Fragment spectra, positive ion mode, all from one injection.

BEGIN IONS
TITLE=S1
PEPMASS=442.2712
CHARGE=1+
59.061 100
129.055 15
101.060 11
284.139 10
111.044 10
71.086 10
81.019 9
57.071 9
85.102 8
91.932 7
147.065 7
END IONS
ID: Small ions: 85.102 C6H13+, 71.086 C5H11+, 59.061 C2H7N2+, 57.071 C4H9+. Tentative formulas, best first: C25H36N3O4+ (88% of fragment height). It comes off at 5.9 min.

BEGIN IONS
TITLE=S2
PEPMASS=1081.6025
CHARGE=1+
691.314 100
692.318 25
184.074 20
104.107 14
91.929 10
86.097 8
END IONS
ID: Small ions: 104.107 C5H14NO+, 86.097 C5H12N+. It comes off at 4.9 min.

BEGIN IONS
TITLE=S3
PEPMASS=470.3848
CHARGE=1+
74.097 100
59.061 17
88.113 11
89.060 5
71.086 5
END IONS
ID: Small ions: 89.060 C4H9O2+, 88.113 C5H14N+, 74.097 C4H12N+, 59.061 C2H7N2+. It comes off at 3.6 min.

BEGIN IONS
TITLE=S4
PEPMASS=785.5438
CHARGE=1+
785.550 100 precursor
161.030 50
184.074 50
399.296 33
427.289 21
361.280 18
86.097 8 C5H12N+
59.061 8 C2H7N2+
91.932 7
133.035 7
665.560 6
427.768 6
228.944 5
739.589 5
329.239 5
85.102 5 C6H13+
95.086 4 C7H11+
559.284 4 C26H44N2O9P+
166.094 3
60.081 3 C3H10N+
END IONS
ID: Ion formula probably C42H78N2O9P+. This scan alone may not settle the call. It comes off at 6.7 min.

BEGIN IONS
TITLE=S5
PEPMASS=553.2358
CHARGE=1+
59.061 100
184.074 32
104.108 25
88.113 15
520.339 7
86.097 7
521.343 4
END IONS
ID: Small ions: 104.108 C5H14NO+, 88.113 C5H14N+, 86.097 C5H12N+, 59.061 C2H7N2+. It comes off at 3.0 min.

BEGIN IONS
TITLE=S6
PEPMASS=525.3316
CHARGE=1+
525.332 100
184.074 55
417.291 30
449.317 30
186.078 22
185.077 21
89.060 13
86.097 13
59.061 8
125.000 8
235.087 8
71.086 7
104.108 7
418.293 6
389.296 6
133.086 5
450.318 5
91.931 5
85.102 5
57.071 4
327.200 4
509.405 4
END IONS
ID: Small ions: 104.108 C5H14NO+, 89.060 C4H9O2+, 86.097 C5H12N+, 85.102 C6H13+, 71.086 C5H11+, 59.061 C2H7N2+, 57.071 C4H9+. It comes off at 3.8 min.

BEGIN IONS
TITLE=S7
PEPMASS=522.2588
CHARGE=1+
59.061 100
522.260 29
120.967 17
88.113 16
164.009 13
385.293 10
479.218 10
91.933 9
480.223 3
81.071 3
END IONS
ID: Ion formula probably C25H42NNaO7P+. Another ion of the same compound would help confirm this. Some main peaks are unassigned, so the spectrum may be mixed. It comes off at 2.7 min.

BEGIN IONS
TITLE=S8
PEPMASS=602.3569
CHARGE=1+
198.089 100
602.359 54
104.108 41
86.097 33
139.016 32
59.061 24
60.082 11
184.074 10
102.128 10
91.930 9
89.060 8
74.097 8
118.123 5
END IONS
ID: Small ions: 104.108 C5H14NO+, 102.128 C6H16N+, 89.060 C4H9O2+, 86.097 C5H12N+, 74.097 C4H12N+, 60.082 C3H10N+, 59.061 C2H7N2+. It comes off at 3.4 min.

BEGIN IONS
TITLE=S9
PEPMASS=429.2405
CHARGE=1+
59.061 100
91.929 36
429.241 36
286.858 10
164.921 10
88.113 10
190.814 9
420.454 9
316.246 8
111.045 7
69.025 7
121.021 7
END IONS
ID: Ion formula probably C24H38KO4+. This scan alone may not settle the call. Some main peaks are unassigned, so the spectrum may be mixed. It comes off at 8.0 min.

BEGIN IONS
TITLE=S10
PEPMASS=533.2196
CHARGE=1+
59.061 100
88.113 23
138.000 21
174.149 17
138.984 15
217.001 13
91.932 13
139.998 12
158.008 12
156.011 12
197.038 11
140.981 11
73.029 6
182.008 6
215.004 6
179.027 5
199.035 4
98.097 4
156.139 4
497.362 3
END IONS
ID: Small ions: 88.113 C5H14N+, 73.029 C3H5O2+, 59.061 C2H7N2+. It comes off at 6.0 min.

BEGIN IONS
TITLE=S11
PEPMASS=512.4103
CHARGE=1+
89.060 100 C4H9O2+
71.086 92 C5H11+
57.071 68 C4H9+
85.102 56 C6H13+
104.107 55
198.089 43 C10H14O4+•
495.390 43 C26H55O8+ (NH3 lost)
133.086 37 C6H13O3+
129.055 30 C6H9O3+
184.073 30
101.060 27 C5H9O2+
147.066 25 C6H11O4+
86.097 24
111.045 23 C6H7O2+
199.093 20
327.203 17 C14H31O8+
177.112 15 C8H17O4+
139.016 15
59.061 14
311.258 13
69.071 12 C5H9+
91.930 9
END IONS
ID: Ion formula probably C26H58NO8+. It comes off at 3.9 min.

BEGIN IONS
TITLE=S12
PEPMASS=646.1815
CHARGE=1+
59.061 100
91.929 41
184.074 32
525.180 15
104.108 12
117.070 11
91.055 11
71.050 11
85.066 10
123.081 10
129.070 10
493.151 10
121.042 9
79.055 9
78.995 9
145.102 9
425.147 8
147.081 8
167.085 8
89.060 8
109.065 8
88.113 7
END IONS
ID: Small ions: 145.102 C11H13+, 129.070 C10H9+, 117.070 C9H9+, 104.108 C5H14NO+, 91.055 C7H7+, 89.060 C4H9O2+, 88.113 C5H14N+, 79.055 C6H7+, 71.050 C4H7O+, 59.061 C2H7N2+. It comes off at 3.0 min.

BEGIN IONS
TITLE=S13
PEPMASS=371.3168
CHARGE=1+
129.055 100 C6H9O3+
147.065 99 C6H11O4+
111.045 95 C6H7O2+
101.060 88 C5H9O2+
235.149 88
119.086 73 C9H11+
71.086 53 C5H11+
57.071 41 C4H9+
59.061 35
89.060 15
85.102 15 C6H13+
90.977 14
91.930 12
234.951 11
106.086 11
311.293 9
83.050 9 C5H7O+
233.175 8 C12H25O4+
55.055 8 C4H7+
136.150 7
162.077 6
68.900 6
END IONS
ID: [M+H]+ of C22H42O4; probably Di(2-ethylhexyl) adipate, CCCCC(CC)COC(=O)CCCCC(=O)OCC(CC)CCCC or a near isomer. Likely class: Fatty Acyls. It comes off at 5.8 min.
Chance of each structure for C22H42O4 [M+H]+: Di(2-ethylhexyl) adipate, CCCCC(CC)COC(=O)CCCCC(=O)OCC(CC)CCCC 0.42; not listed 0.58

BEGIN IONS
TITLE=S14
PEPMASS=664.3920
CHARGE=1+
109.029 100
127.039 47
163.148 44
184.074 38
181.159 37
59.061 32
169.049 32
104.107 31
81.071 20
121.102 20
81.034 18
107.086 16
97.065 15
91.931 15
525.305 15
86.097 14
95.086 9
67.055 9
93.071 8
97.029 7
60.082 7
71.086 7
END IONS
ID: Small ions: 121.102 C9H13+, 107.086 C8H11+, 104.107 C5H14NO+, 95.086 C7H11+, 93.071 C7H9+, 86.097 C5H12N+, 81.071 C6H9+, 71.086 C5H11+, 67.055 C5H7+, 60.082 C3H10N+, 59.061 C2H7N2+. It comes off at 3.4 min.

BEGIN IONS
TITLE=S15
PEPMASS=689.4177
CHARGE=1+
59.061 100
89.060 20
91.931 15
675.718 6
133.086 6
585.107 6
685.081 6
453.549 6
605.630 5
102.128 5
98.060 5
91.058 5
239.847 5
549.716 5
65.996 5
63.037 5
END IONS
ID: Small ions: 102.128 C6H16N+, 89.060 C4H9O2+, 59.061 C2H7N2+. It comes off at 5.9 min.

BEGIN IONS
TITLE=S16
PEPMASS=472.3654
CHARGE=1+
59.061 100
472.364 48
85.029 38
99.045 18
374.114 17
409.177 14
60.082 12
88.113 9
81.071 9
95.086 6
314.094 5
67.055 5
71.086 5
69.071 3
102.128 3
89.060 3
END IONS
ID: Tentative formulas, best first: C27H46N5O2+ (80% of fragment height). Top candidate: [M+H]+ of C27H45N5O2. Under C27H46N5O2+: fragments: 99.045 C5H7O2+, 95.086 C7H11+, 88.113 C5H14N+, 85.029 C4H5O2+, 81.071 C6H9+, 71.086 C5H11+, 67.055 C5H7+, 60.082 C3H10N+, 59.061 C2H7N2+. It comes off at 1.9 min.

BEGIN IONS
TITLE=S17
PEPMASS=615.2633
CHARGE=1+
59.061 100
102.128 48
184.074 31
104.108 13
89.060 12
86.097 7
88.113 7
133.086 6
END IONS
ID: Small ions: 104.108 C5H14NO+, 102.128 C6H16N+, 89.060 C4H9O2+, 88.113 C5H14N+, 86.097 C5H12N+, 59.061 C2H7N2+. It comes off at 2.6 min.

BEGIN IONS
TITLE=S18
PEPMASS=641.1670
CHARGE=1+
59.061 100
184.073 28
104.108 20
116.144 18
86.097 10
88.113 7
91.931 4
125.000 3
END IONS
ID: Small ions: 116.144 C7H18N+, 104.108 C5H14NO+, 88.113 C5H14N+, 86.097 C5H12N+, 59.061 C2H7N2+. Tentative formulas, best first: C23H33N2O19+ (75% of fragment height). It comes off at 2.8 min.

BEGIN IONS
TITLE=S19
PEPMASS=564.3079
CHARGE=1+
104.108 100 C5H14NO+
184.074 71
59.061 38
86.097 35 C5H12N+
505.232 29 C25H39NaO7P+ (C3H9N lost)
564.316 25
146.982 14 C2H5NaO4P+
105.111 12
125.000 10
88.113 9 C5H14N+
506.236 5
185.077 5
102.128 4 C6H16N+
67.055 3
93.070 3
60.081 3
END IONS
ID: Tentatively the lipid LPC 20:5 (C28H48NO7P, [M+Na]+). It comes off at 2.7 min.

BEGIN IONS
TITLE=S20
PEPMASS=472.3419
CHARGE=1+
59.061 100
472.343 89 precursor
85.029 66 C4H5O2+
88.113 20 C5H14N+
60.082 20 C3H10N+
67.055 15 C5H7+
93.071 15 C7H9+
79.055 14 C6H7+
81.071 14 C6H9+
91.055 12 C7H7+
95.086 11 C7H11+
105.070 10 C8H9+
119.086 9 C9H11+
91.929 9
107.086 9 C8H11+
203.082 8
144.102 8 C7H14NO2+
121.102 7 C9H13+
131.086 7 C10H11+
102.128 4 C6H16N+
133.101 4
100.113 4
END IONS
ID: Composition C29H46NO4+; not identified further. Likely class: Fatty Acyls. It comes off at 3.0 min.

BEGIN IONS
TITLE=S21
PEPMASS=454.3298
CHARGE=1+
59.061 100
104.108 79 C5H14NO+
454.329 33 precursor
413.267 30
184.074 17
86.097 14 C5H12N+
125.000 13 C2H6O4P+
89.060 10
60.082 8 C3H10N+
71.086 7 C5H11+
88.113 4
283.173 4
133.086 3
END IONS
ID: Composition C22H49NO6P+; not identified further. Likely class: Glycerophospholipids. It comes off at 3.4 min.

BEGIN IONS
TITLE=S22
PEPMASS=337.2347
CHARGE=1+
337.235 100 precursor
59.061 90
103.076 49 C5H11O2+
81.071 25 C6H9+
83.086 14 C6H11+
91.931 10
69.071 10 C5H9+
97.102 9 C7H13+
109.102 9 C8H13+
60.082 8
95.086 8 C7H11+
263.039 7
319.867 7
168.218 6
121.103 6 C9H13+
79.894 6
END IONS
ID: Composition C18H34NaO4+; not identified further. Likely class: Fatty Acyls. Another ion of the same compound would help confirm this. It comes off at 4.5 min.

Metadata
Organism: Homo sapiens
Acquired on: Q-Exactive
Preparation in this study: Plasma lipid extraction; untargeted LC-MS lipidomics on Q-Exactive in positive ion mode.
Clinical group: normal control
Material: plasma
Method: positive mode LC-MS, Q-Exactive
Title: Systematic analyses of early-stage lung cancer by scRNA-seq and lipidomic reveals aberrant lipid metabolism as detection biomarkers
